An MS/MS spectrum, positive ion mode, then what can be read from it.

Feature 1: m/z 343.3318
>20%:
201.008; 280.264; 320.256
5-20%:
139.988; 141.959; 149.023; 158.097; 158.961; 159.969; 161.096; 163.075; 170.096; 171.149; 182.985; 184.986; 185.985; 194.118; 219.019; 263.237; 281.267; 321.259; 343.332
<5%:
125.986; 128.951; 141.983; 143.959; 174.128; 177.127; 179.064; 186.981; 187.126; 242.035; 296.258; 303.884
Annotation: The ion is C20H43N2O2+. This scan alone may not settle the call.
